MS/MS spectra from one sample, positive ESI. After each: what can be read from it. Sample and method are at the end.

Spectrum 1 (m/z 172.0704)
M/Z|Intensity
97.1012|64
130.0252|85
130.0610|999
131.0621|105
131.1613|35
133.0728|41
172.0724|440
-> C6H10N3O3+; most likely C6H9N3O3 as [M+H]+. No structure assigned. Estimated probability 0.82. Elutes at 9.2 min.
Peak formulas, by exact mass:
  130.0252 = C3H4N3O3+ loss of C3H6
  130.0610 = C4H8N3O2+ loss of C2H2O
  172.0724 = C6H10N3O3+ (precursor)

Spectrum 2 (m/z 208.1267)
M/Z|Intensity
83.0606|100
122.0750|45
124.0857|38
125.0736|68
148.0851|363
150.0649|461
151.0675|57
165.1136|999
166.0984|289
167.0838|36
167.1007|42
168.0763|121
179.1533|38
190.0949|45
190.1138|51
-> Tentative composition C10H15N4O+. What was isolated is the M+1 isotope of that ion. Estimated probability 0.68. Elutes at 9.3 min.

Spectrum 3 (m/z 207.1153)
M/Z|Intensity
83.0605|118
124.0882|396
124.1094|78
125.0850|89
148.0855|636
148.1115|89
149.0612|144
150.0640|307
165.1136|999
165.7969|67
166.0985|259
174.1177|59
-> No confident match or formula. Elutes at 9.4 min.

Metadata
Organism: Homo sapiens
Instrument: maXis impact HD
Preparation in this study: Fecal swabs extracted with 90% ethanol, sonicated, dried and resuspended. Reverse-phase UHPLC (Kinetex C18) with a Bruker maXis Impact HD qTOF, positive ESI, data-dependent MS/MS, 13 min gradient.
Extract: 90% ethanol-water
Method: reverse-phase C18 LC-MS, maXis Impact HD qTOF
Material: stool (fecal swab)
Study: American Gut Phase 1 - Metabolomics
